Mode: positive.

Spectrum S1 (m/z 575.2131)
575.211 / 1000 = C27H36NaO12+ precursor
249.113 / 132 = C14H17O4+
337.105 / 93 = C18H18NaO5+
365.136 / 55 = C20H22NaO5+
495.152 / 44
250.116 / 33
261.111 / 32
443.167 / 26 = C22H28NaO8+
251.119 / 25
440.158 / 21
265.108 / 16 = C14H17O5+
338.112 / 16
167.070 / 15 = C9H11O3+
496.155 / 14
307.149 / 14
366.145 / 13
440.661 / 13
219.101 / 11
262.116 / 11
560.192 / 10
477.145 / 10
459.137 / 9
Interpretation: Likely Lyoniside, COc1cc(C2c3c(cc(OC)c(O)c3OC)CC(CO)C2COC2OCC(O)C(O)C2O)cc(OC)c1O or a close isomer (C27H36O12, [M+Na]+). Estimated probability 0.87. RT = 196 s.
Ranked candidates for C27H36O12 [M+Na]+: Lyoniside, COc1cc(C2c3c(cc(OC)c(O)c3OC)CC(CO)C2COC2OCC(O)C(O)C2O)cc(OC)c1O: 42%; something else: 58%

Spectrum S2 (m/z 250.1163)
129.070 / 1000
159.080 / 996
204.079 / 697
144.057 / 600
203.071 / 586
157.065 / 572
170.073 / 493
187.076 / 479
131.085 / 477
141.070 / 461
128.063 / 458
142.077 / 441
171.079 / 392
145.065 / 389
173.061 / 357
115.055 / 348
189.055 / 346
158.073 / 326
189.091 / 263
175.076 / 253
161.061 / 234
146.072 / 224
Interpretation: Composition C14H17O4+; not identified further. The selected precursor is its M+1 isotope peak. Estimated probability 0.96. RT = 196 s

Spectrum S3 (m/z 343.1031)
181.050 / 1000 = C9H9O4+
163.076 / 214 = C10H11O2+
105.034 / 193 = C7H5O+
140.047 / 112
182.054 / 72
153.053 / 71 = C8H9O3+
341.195 / 56
155.072 / 38
171.067 / 36
97.030 / 27
85.030 / 25
95.050 / 22
123.043 / 22
199.061 / 21
Interpretation: [M+H-H2O]+ of C15H20O10; a weak lead is COc1cc(C(=O)OCC2OC(O)C(O)C(O)C2O)cc(OC)c1O or something close to it. Estimated probability 0.51. RT = 197 s.
Ranked candidates for C15H20O10 [M+H-H2O]+: COc1cc(C(=O)OCC2OC(O)C(O)C(O)C2O)cc(OC)c1O: 30%; Benzoic acid + 1O, 2MeO, O-Hex, COc1cc(C(=O)OC2OC(CO)C(O)C(O)C2O)cc(OC)c1O: 8%; COc1cc(C(=O)OC2C(O)OC(CO)C(O)C2O)cc(OC)c1O: 5%; COc1cc(C(=O)OC2C(O)C(O)OC(CO)C2O)cc(OC)c1O (in silico): 4%; something else: 53%

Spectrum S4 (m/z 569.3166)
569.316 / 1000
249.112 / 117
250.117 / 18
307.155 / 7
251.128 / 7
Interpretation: [M+Na]+ of C24H50O13, probably dodecaethylene glycol, OCCOCCOCCOCCOCCOCCOCCOCCOCCOCCOCCOCCO. Another ion of the same compound would help confirm this. Estimated probability 0.75. RT = 199 s

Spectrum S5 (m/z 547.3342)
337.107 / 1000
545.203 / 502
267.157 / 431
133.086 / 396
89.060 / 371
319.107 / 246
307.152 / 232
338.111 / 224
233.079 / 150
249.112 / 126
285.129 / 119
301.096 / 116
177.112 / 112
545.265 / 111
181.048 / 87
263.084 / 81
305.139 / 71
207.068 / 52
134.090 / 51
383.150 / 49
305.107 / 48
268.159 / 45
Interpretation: Composition C24H51O13+; not identified further. Much of the strong signal is not assigned to this ion. RT = 200 s

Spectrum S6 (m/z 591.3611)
133.088 / 1000 = C6H13O3+ (*CCOCCOCCO)
89.061 / 453 = C4H9O2+ (*CCOCCO)
267.157 / 363 = C15H23O4+
177.113 / 352 = C8H17O4+ (*CCOCCOCCOCCO)
337.102 / 146
351.181 / 139
365.135 / 128
349.164 / 119
181.049 / 87 = C9H9O4+
325.204 / 83 = C18H29O5+
589.198 / 75
134.090 / 75
268.161 / 75
338.109 / 71
371.061 / 70
247.094 / 64 = C14H15O4+
275.089 / 63 = C15H15O5+
275.132 / 57
305.140 / 56 = C17H21O5+
221.139 / 54 = C10H21O5+ (*CCOCCOCCOCCOCCO)
287.110 / 54 = C13H19O7+
309.162 / 53 = C24H21+
Interpretation: [M+H]+ of C26H54O14, probably HO-PEG13-OH, OCCOCCOCCOCCOCCOCCOCCOCCOCCOCCOCCOCCOCCO. Class: Organooxygen compounds. Estimated probability 0.74. RT = 204 s.
Ranked candidates for C26H54O14 [M+H]+: HO-PEG13-OH, OCCOCCOCCOCCOCCOCCOCCOCCOCCOCCOCCOCCOCCO: 74%; something else: 26%

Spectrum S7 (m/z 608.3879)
267.158 / 1000 = C15H23O4+
133.087 / 490 = C6H13O3+
291.122 / 204 = C16H19O5+
89.061 / 203 = C4H9O2+
177.113 / 181 = C8H17O4+
365.137 / 134
337.109 / 120
591.362 / 116 = C26H55O14+ loss of NH3
268.161 / 110
293.135 / 102 = C16H21O5+
349.164 / 96
285.132 / 94 = C14H21O6+
592.366 / 90
351.176 / 79
181.050 / 67 = C9H9O4+
307.153 / 63 = C17H23O5+
319.109 / 63
608.387 / 57 = C26H58NO14+ precursor
367.209 / 50
367.170 / 49
221.141 / 46
347.151 / 46 = C12H27O11+
Interpretation: Tentatively HO-PEG13-OH, OCCOCCOCCOCCOCCOCCOCCOCCOCCOCCOCCOCCOCCO (C26H54O14, [M+NH4]+). Estimated probability 0.66. RT = 206 s.
Ranked candidates for C26H54O14 [M+NH4]+: HO-PEG13-OH, OCCOCCOCCOCCOCCOCCOCCOCCOCCOCCOCCOCCOCCO: 66%; something else: 34%

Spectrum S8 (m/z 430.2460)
216.124 / 1000 = C10H18NO4+
159.065 / 291 = C7H11O4+ (*CCOC(=O)CCC(=O)OC)
123.119 / 179
217.127 / 170
115.039 / 136 = C5H7O3+ (*C(=O)CCC(=O)OC)
319.106 / 129
430.246 / 102 = C21H36NO8+ precursor
245.069 / 83
263.079 / 82
427.270 / 77
240.083 / 72
301.101 / 71
242.140 / 66 = C12H20NO4+
176.090 / 65 = C7H14NO4+
99.046 / 59
102.090 / 53 = C5H12NO+
167.069 / 51 = C9H11O3+
227.062 / 43
151.038 / 33
137.062 / 32
297.098 / 31
246.074 / 31
Interpretation: [M+H]+ of C21H35NO8, probably COC(=O)CCC(=O)OCCN1C(C)(C)CC(OC(=O)CCC(=O)OC)CC1(C)C. This scan alone may not settle the call. Estimated probability 0.73. RT = 208 s.
Ranked candidates for C21H35NO8 [M+H]+: COC(=O)CCC(=O)OCCN1C(C)(C)CC(OC(=O)CCC(=O)OC)CC1(C)C: 73%; something else: 27%

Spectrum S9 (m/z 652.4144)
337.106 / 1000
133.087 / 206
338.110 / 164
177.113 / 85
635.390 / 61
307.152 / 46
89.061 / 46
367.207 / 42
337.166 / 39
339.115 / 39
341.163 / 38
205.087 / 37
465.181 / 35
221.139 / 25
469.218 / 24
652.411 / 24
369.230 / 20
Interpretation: Ion formula probably C28H62NO15+. RT = 211 s

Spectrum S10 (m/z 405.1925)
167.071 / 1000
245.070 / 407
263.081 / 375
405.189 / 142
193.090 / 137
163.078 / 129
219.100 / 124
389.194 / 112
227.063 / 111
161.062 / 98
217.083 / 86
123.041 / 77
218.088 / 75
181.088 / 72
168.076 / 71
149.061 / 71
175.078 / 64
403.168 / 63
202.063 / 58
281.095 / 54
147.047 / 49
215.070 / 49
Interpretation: Ion formula probably C22H29O7+. RT = 211 s

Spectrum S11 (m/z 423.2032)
167.071 / 1000 = C9H11O3+
383.167 / 348 = C19H27O8+ loss of C3H4
233.077 / 247
423.202 / 210 = C22H31O8+ precursor
251.087 / 131
168.073 / 130
173.061 / 110 = C11H9O2+
206.092 / 90
205.088 / 87 = C12H13O3+
193.088 / 87
421.189 / 86
174.064 / 74
384.169 / 73
337.160 / 73 = C18H25O6+ loss of C4H6O2
218.091 / 67
161.061 / 65 = C10H9O2+
145.066 / 60 = C10H9O+
249.093 / 58
421.224 / 55
355.173 / 53 = C18H27O7+ loss of C4H4O
163.077 / 52 = C10H11O2+
187.077 / 52
Interpretation: Tentatively 5,5'-Dimethoxysecoisolariciresinol, COc1cc(CC(CO)C(CO)Cc2cc(OC)c(O)c(OC)c2)cc(OC)c1O (C22H30O8, [M+H]+). This scan alone may not settle the call. Estimated probability 0.53. RT = 211 s.
Ranked candidates for C22H30O8 [M+H]+: 5,5'-Dimethoxysecoisolariciresinol, COc1cc(CC(CO)C(CO)Cc2cc(OC)c(O)c(OC)c2)cc(OC)c1O: 53%; COc1cc(CC(O)C(O)CC(O)CCc2cc(OC)c(O)c(OC)c2)ccc1O: 3%; something else: 44%

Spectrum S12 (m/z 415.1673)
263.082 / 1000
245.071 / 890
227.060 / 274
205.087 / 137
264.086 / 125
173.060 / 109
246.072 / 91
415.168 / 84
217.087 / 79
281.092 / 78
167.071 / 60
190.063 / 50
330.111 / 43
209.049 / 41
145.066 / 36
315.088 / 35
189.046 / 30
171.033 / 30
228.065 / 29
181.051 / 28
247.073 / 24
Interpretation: Likely metal adduct ion. Estimated probability 0.81. RT = 212 s

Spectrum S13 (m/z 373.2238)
135.118 / 1000 = C10H15+
211.171 / 739 = C13H23O2+
109.102 / 606 = C8H13+
193.160 / 533 = C13H21O+
175.149 / 472 = C13H19+
137.098 / 347
151.149 / 332 = C11H19+
189.113 / 265 = C9H17O4+
133.101 / 176 = C10H13+
151.112 / 166 = C10H15O+
107.087 / 160 = C8H11+
119.087 / 138 = C9H11+
149.061 / 130 = C9H9O2+
165.165 / 129 = C12H21+
171.103 / 122 = C9H15O3+
95.086 / 116 = C7H11+
149.133 / 112 = C11H17+
123.081 / 109 = C8H11O+
136.123 / 105
194.162 / 101
109.068 / 98
153.130 / 95
Interpretation: Likely formula C19H32O7 ([M+H]+, ion C19H33O7+). Class: Fatty Acyls. Estimated probability 0.95. RT = 215 s.
Ranked candidates for C19H32O7 [M+H]+: CC1=CC(=O)CC(C)(C)C1CCC(C)OC1OC(CO)C(O)C(O)C1O: 12%; something else: 88%

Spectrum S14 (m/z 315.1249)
149.061 / 1000 = C9H9O2+ (*CCOC(=O)c1ccccc1)
107.050 / 877 = C7H7O+ (*C(=O)c1ccccc1)
105.035 / 328 = C7H5O+ benzoyl
133.065 / 260 = C9H9O+
147.081 / 112 = C10H11O+
150.064 / 97
187.111 / 87 = C13H15O+
245.070 / 67
263.082 / 52
161.097 / 50 = C11H13O+
145.067 / 49
108.053 / 48
121.065 / 25
106.037 / 23
159.083 / 22
95.049 / 22
Interpretation: [M+H]+ of C18H18O5, probably Diethylene glycol dibenzoate, O=C(OCCOCCOC(=O)c1ccccc1)c1ccccc1. Class: Benzene and substituted derivatives. Estimated probability 0.89. RT = 216 s.
Ranked candidates for C18H18O5 [M+H]+: Diethylene glycol dibenzoate, O=C(OCCOCCOC(=O)c1ccccc1)c1ccccc1: 89%; something else: 11%

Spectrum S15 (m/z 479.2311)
107.050 / 1000 = C7H7O+
187.113 / 338 = C13H15O+
133.066 / 274 = C9H9O+
147.081 / 182 = C10H11O+
281.155 / 149 = C19H21O2+
149.061 / 103 = C9H9O2+
108.053 / 80
145.064 / 73 = C10H9O+
188.116 / 70
161.097 / 68 = C11H13O+
282.160 / 52
121.066 / 51 = C8H9O+
137.062 / 44
157.064 / 43 = C11H9O+
173.097 / 43 = C12H13O+
269.105 / 36
233.078 / 33
173.061 / 33
131.050 / 31
134.070 / 28
199.074 / 27
203.069 / 24
Interpretation: [M+H]+ of C25H34O9; a weak lead is OCC1OC(OC(CCc2ccc(O)cc2)CC(O)CCc2ccc(O)cc2)C(O)C(O)C1O or something close to it. Estimated probability 0.59. RT = 218 s.
Ranked candidates for C25H34O9 [M+H]+: OCC1OC(OC(CCc2ccc(O)cc2)CC(O)CCc2ccc(O)cc2)C(O)C(O)C1O: 59%; OCC1OC(OC(CCCCc2ccc(O)c(O)c2)CCc2ccc(O)cc2)C(O)C(O)C1O: 5%; something else: 36%

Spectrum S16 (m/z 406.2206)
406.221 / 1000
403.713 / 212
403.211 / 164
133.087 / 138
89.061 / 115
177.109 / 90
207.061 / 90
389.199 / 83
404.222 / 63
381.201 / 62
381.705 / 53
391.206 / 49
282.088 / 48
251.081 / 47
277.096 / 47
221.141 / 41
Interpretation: Ion formula probably C22H32NO6+. This spectrum alone may not be enough to confirm it. RT = 221 s

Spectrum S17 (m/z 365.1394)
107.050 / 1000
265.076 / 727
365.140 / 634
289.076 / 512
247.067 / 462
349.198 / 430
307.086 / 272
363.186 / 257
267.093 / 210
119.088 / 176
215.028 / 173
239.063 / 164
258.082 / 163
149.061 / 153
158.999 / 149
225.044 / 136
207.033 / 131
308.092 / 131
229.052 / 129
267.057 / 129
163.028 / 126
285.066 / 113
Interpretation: Ion formula probably C20H22NaO5+. This scan alone may not settle the call. Much of the strong signal is not assigned to this ion. RT = 221 s

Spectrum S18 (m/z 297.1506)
133.065 / 1000 = C9H9O+
107.050 / 573 = C7H7O+
215.025 / 483
197.016 / 362
179.003 / 265
105.071 / 184 = C8H9+
105.033 / 117 = C7H5O+
135.082 / 88 = C9H11O+
134.070 / 86
285.065 / 84
153.093 / 65
233.035 / 62
175.111 / 57 = C12H15O+
133.098 / 51
135.117 / 44 = C10H15+
216.023 / 44
93.071 / 43 = C7H9+
107.088 / 41
295.160 / 40
121.067 / 40
125.092 / 40
109.062 / 38
Interpretation: Likely formula C19H20O3 ([M+H]+, ion C19H21O3+). This scan alone may not settle the call. Estimated probability 0.89. RT = 222 s.
Ranked candidates for C19H20O3 [M+H]+: acerogenin C, O=C1CCCCc2ccc(O)c(c2)Oc2ccc(cc2)CC1: 7%; Acerogenin L, O=C1CCCCc2ccc(cc2)Oc2cc(ccc2O)CC1: 6%; something else: 87%

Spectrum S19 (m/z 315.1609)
149.061 / 1000 = C9H9O2+
107.050 / 399 = C7H7O+
105.035 / 308 = C7H5O+
133.066 / 291 = C9H9O+
150.065 / 106
108.055 / 36
105.070 / 33
181.049 / 24
Interpretation: Likely Platyphyllonol, O=C(CCc1ccc(O)cc1)CC(O)CCc1ccc(O)cc1 or a close isomer (C19H22O4, [M+H]+). Class: Diarylheptanoids. Estimated probability 0.82. RT = 223 s.
Ranked candidates for C19H22O4 [M+H]+: Platyphyllonol, O=C(CCc1ccc(O)cc1)CC(O)CCc1ccc(O)cc1: 23%; something else: 77%

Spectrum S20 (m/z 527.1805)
181.051 / 1000 = C9H9O4+
185.082 / 238 = C9H13O4+
182.055 / 106
153.056 / 92 = C8H9O3+
325.095 / 61 = C15H17O8+
199.062 / 47 = C9H11O5+
155.072 / 38
154.062 / 31
343.105 / 23
140.047 / 23
186.086 / 22
Interpretation: [M+H]+ of C24H30O13; a weak lead is COc1cc(C(=O)OCC2OC(Oc3cc(OC)c(OC)c(OC)c3)C(O)C(O)C2O)cc(OC)c1O or something close to it. Class: Tannins. Estimated probability 0.53. RT = 224 s.
Ranked candidates for C24H30O13 [M+H]+: COc1cc(C(=O)OCC2OC(Oc3cc(OC)c(OC)c(OC)c3)C(O)C(O)C2O)cc(OC)c1O: 12%; COc1cc(OC)c(OC2OC(COC(=O)c3cc(OC)c(O)c(OC)c3)C(O)C(O)C2O)c(OC)c1 (in silico): 4%; something else: 84%

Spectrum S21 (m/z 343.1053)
181.051 / 1000 = C9H9O4+
163.076 / 473 = C10H11O2+
105.034 / 418 = C7H5O+
140.049 / 177
137.061 / 158 = C8H9O2+
107.051 / 138 = C7H7O+
131.051 / 115 = C9H7O+
182.054 / 100
155.071 / 73 = C8H11O3+
153.055 / 52 = C8H9O3+
106.037 / 42
171.064 / 42 = C8H11O4+
199.060 / 42 = C9H11O5+
164.081 / 39
325.095 / 35
141.051 / 32
109.032 / 30
163.109 / 29
95.053 / 28
97.030 / 27
267.163 / 27
197.015 / 26
Interpretation: [M+H-H2O]+ of C15H20O10; a weak lead is COc1cc(C(=O)OCC2OC(O)C(O)C(O)C2O)cc(OC)c1O or something close to it. Estimated probability 0.51. RT = 224 s.
Ranked candidates for C15H20O10 [M+H-H2O]+: COc1cc(C(=O)OCC2OC(O)C(O)C(O)C2O)cc(OC)c1O: 30%; Benzoic acid + 1O, 2MeO, O-Hex, COc1cc(C(=O)OC2OC(CO)C(O)C(O)C2O)cc(OC)c1O: 8%; COc1cc(C(=O)OC2C(O)OC(CO)C(O)C2O)cc(OC)c1O: 5%; COc1cc(C(=O)OC2C(O)C(O)OC(CO)C2O)cc(OC)c1O (in silico): 4%; something else: 53%

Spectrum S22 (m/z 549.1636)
337.108 / 1000 = C11H22NaO10+
549.161 / 578 = C24H30NaO13+ precursor
338.112 / 185
233.079 / 137
181.052 / 50
234.086 / 27
185.083 / 25
182.055 / 21
220.036 / 21
Interpretation: [M+Na]+ of C24H30O13; a weak lead is COc1cc(C(=O)OCC2OC(Oc3cc(OC)c(OC)c(OC)c3)C(O)C(O)C2O)cc(OC)c1O or something close to it. Another ion of the same compound would help confirm this. Estimated probability 0.51. RT = 225 s

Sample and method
Source: Homo sapiens
Instrument: maXis
Preparation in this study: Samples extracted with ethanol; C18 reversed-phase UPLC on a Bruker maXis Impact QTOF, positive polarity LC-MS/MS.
Sample metadata: material: skin swab; clinical group: healthy late preterm infant; method: C18 RP-UPLC maXis Impact positive mode
Keywords: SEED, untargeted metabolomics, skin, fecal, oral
